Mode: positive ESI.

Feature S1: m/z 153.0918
{153.0921 | 100 = precursor; 107.0863 | 15 = C8H11+ (CH2O2 lost); 81.0710 | 14 = C6H9+ (C3H4O2 lost); 135.0811 | 13 = C9H11O+ (H2O lost); 93.0707 | 7 = C7H9+ (C2H4O2 lost); 79.0560 | 7; 109.1044 | 5; 117.0714 | 3 = C9H9+ (2 H2O lost); 125.0947 | 3; 95.0875 | 3; 91.0532 | 2; 124.0377 | 2; 136.0851 | 2; 125.0611 | 1 = C7H9O2+ (C2H4 lost); 118.0743 | 1; 88.0234 | 1; 97.1022 | 1 = C7H13+ (C2O2 lost); 83.0497 | 1 = C5H7O+ (C4H6O lost); 133.0683 | 1; 147.0336 | 1; 81.0371 | 1; 88.9895 | 1; 83.0864 | 1 = C6H11+ (C3H2O2 lost); 97.0281 | 1 = C5H5O2+ (C4H8 lost); 116.0608 | 1; 92.0638 | 1; 105.0463 | 1; 132.9905 | 1; 108.0861 | 1; 90.9487 | 1; 113.9642 | 1; 105.0684 | 1}
What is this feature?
Composition C9H13O2+; not identified further. A better scan would help confirm this. (p = 0.97). Retention time: 111 s.

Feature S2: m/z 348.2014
{151.1122 | 100 = C10H15O+; 211.1333 | 39 = C12H19O3+; 107.0857 | 24 = C8H11+; 303.2005 | 22; 346.1951 | 20; 124.1128 | 14; 123.1221 | 13; 223.1704 | 12 = C14H23O2+; 95.0852 | 12 = C7H11+; 134.0650 | 12; 319.2002 | 11; 170.1067 | 11; 289.1554 | 11; 131.0856 | 11 = C10H11+; 301.1814 | 11; 328.2198 | 11; 328.2709 | 11; 149.0985 | 10; 159.0691 | 9; 201.1162 | 9; 89.0592 | 9 = C4H9O2+; 152.1157 | 9; 251.1657 | 9 = C15H23O3+ (CH7NO4 lost); 301.0728 | 9; 331.1224 | 9; 139.0494 | 9; 167.0681 | 9; 171.0932 | 9; 172.1372 | 9; 223.0930 | 9; 260.1616 | 9; 285.1814 | 9; 133.1019 | 8 = C10H13+; 144.0831 | 8; 153.0546 | 8 = C8H9O3+; 346.2461 | 8}
What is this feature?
Best ion formula, uncertain: C16H30NO7+. A better scan would help confirm this. (p = 0.84). Retention time: 169 s.

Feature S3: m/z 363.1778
{193.0838 | 100 = C9H14NaO3+; 211.0934 | 24; 153.0902 | 14 = C7H14NaO2+; 201.0865 | 12; 275.8697 | 8; 219.0914 | 7; 310.0170 | 7; 208.0853 | 7; 107.0834 | 6; 114.0917 | 6; 124.0796 | 6; 205.9448 | 6; 165.0600 | 6; 228.0669 | 5; 126.0519 | 5; 184.0451 | 5; 203.0807 | 5; 233.9885 | 5; 235.1129 | 5 = C17H15O+; 245.0891 | 5; 263.0862 | 5; 290.1910 | 5; 217.0739 | 5; 220.0991 | 5; 277.1261 | 5; 212.1032 | 5; 255.0747 | 5; 277.0966 | 5; 312.0689 | 4; 151.9940 | 4; 292.0019 | 4; 343.1449 | 4; 154.0974 | 4; 183.9051 | 4; 227.0645 | 4; 247.0943 | 4}
What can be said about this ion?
Best ion formula, uncertain: C18H28NaO6+. (p = 0.82). Retention time: 111 s.

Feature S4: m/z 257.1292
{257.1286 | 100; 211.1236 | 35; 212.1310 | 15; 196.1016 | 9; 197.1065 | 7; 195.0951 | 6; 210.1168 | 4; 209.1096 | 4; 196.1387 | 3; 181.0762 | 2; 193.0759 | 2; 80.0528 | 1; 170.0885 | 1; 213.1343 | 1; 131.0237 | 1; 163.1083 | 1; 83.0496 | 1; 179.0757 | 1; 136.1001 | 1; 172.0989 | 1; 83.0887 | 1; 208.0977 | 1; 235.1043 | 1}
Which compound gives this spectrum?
Formula candidates: C15H17N2O2+ (score 0.90, explains 42%). Top candidate: [M+H]+ of C15H16N2O2. If C15H17N2O2+: fragment formulas: 211.1236 C14H15N2+, 181.0762 C12H9N2+. Precursor loses CH2O2 to 211.1236. Retention time: 169 s.

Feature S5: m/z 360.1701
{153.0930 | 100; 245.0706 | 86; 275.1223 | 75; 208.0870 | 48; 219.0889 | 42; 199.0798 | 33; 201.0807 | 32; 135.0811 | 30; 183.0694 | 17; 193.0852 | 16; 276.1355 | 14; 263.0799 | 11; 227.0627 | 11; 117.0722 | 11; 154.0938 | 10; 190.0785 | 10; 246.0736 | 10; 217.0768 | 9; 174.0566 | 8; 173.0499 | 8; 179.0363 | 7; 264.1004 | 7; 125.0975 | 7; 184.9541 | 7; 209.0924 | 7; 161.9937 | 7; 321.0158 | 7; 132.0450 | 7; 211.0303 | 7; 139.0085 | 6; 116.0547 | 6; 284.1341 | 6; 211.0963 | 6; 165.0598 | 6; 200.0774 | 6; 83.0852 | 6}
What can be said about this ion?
Low-mass fragments fit 135.0811 C9H11O+, 125.0975 C8H13O+, 83.0852 C6H11+. Retention time: 118 s.

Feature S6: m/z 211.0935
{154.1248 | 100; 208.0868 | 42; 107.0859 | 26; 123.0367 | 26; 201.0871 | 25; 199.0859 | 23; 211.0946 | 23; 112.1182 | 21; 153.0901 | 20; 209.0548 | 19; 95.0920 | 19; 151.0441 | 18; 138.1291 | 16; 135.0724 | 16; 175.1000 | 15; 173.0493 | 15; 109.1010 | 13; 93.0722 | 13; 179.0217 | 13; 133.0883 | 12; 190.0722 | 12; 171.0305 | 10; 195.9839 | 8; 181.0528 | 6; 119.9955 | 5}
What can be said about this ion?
Low-mass fragments fit 109.1010 C8H13+. Retention time: 109 s.

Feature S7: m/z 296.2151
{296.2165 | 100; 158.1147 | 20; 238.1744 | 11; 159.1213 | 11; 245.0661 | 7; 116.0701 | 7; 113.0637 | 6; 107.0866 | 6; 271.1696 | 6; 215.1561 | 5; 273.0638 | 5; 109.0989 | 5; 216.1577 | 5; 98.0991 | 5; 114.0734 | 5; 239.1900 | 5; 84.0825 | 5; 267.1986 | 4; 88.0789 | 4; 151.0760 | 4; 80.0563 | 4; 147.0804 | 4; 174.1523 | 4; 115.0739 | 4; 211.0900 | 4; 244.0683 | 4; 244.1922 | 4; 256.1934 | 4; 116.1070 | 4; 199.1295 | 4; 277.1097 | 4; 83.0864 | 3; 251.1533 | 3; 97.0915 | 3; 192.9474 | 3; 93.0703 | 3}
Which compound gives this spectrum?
Low-mass fragments fit 107.0866 C8H11+, 93.0703 C7H9+, 83.0864 C6H11+. Retention time: 128 s.

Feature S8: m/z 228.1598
{154.1228 | 100 = C9H16NO+ (C3H6O2 lost); 204.9678 | 16; 228.1597 | 16 = precursor; 155.1262 | 12; 186.9552 | 11; 128.9506 | 9; 163.9411 | 7; 181.9563 | 7; 95.0866 | 6 = C7H11+; 154.0893 | 5; 163.9663 | 4; 153.9518 | 4; 161.0579 | 3; 107.9470 | 3; 154.1844 | 2}
Annotation?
C12H22NO3+; most likely C12H21NO3 as [M+H]+. No structure assigned. (p = 0.72). Retention time: 141 s.

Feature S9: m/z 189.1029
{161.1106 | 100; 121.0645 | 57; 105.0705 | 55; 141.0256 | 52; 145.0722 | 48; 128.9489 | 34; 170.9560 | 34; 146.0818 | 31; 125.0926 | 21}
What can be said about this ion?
Low-mass fragments fit 105.0705 C8H9+. Retention time: 161 s.

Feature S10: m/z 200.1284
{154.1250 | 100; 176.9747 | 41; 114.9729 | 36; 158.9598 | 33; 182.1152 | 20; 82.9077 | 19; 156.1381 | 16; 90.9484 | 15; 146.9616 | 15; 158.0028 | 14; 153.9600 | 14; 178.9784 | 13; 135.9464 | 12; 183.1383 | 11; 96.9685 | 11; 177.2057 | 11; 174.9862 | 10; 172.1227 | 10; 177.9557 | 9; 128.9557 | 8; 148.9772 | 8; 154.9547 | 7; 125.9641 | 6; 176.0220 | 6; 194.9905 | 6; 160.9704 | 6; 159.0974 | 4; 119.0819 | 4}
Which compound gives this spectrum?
Composition C10H18NO3+; not identified further. Much of the strong signal is not assigned to this ion. Retention time: 93 s.

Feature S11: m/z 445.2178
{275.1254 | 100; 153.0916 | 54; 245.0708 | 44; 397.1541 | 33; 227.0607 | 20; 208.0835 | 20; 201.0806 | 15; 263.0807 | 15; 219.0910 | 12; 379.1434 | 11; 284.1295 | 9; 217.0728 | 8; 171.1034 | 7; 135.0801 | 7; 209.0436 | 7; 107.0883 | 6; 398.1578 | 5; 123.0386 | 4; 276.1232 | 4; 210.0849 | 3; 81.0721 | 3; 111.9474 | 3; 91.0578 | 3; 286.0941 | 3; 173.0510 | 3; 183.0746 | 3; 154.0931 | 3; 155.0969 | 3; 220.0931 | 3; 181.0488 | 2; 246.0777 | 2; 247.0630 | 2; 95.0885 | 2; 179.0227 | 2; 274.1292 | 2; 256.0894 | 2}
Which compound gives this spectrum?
Low-mass fragments fit 171.1034 C9H15O3+. Retention time: 118 s.

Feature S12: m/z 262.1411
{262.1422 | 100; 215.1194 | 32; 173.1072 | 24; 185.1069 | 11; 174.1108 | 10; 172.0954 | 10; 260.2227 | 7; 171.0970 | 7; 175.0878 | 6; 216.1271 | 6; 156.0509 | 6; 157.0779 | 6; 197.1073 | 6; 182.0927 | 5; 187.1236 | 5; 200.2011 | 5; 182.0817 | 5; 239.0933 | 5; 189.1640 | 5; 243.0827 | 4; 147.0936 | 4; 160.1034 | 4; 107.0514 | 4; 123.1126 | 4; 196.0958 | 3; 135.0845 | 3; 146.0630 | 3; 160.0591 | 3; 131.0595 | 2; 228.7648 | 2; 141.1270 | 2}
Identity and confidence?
Best ion formula, uncertain: C13H21NNaO3+. This ion alone may not settle the call. Retention time: 161 s.

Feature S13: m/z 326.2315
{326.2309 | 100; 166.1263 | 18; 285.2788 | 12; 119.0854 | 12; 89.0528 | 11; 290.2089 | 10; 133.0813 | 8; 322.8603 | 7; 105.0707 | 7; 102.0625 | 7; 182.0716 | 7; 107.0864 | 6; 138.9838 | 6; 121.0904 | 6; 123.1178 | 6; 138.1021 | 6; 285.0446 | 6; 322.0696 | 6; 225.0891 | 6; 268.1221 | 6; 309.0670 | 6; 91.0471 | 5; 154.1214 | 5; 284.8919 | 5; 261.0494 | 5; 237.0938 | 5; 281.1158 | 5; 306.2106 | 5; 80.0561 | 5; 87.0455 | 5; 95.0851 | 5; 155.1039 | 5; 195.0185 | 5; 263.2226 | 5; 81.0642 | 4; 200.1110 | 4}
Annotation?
Low-mass fragments fit 123.1178 C9H15+, 119.0854 C9H11+, 107.0864 C8H11+, 105.0707 C8H9+. Retention time: 130 s.

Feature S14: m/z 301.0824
{124.0397 | 100 = C6H6NO2+; 106.0309 | 43; 301.0823 | 19 = precursor; 79.0540 | 10 = C6H7+; 299.1735 | 6; 79.0395 | 6; 223.1353 | 6; 105.0752 | 5; 128.0031 | 5; 200.1272 | 5; 133.0649 | 5 = C9H9O+; 233.1019 | 5; 155.1284 | 5; 80.0471 | 4; 149.0536 | 4; 172.0481 | 4; 143.0560 | 4; 257.1323 | 4; 78.0354 | 4; 96.0420 | 4; 148.0077 | 4; 185.0724 | 4 = C11H9N2O+; 215.0965 | 4; 89.0616 | 4; 181.1607 | 4; 194.0005 | 4; 255.1505 | 4; 282.1248 | 4; 136.0440 | 4; 125.0434 | 4; 286.1056 | 4; 186.8508 | 4; 299.0676 | 3; 87.0452 | 3; 98.9762 | 3; 185.1065 | 3}
Which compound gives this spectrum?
C15H13N2O5+; most likely C15H12N2O5 as [M+H]+. No structure assigned. (p = 0.83). Retention time: 159 s.

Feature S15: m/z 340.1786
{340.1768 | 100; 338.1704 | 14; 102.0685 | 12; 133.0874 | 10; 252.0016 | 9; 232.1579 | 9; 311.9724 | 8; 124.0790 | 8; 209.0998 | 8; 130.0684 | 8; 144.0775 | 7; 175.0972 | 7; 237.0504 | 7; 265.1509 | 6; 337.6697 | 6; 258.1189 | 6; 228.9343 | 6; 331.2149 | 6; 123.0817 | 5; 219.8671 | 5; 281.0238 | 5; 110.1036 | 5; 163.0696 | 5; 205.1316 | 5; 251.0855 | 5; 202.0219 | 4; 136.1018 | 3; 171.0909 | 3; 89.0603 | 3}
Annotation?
Low-mass fragments fit 144.0775 C5H10N3O2+, 133.0874 C6H13O3+, 123.0817 C8H11O+, 89.0603 C4H9O2+. Possible markers: 133.0874 (polyethylene glycol unit), 89.0603 (polyethylene glycol unit). Retention time: 128 s.

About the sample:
Organism or sample type: Homo sapiens
Instrument: maXis
Study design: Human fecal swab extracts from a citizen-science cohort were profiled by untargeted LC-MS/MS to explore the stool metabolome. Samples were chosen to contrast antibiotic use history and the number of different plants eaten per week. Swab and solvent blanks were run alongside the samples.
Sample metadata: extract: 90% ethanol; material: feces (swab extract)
Dataset: AMG 500 09202016
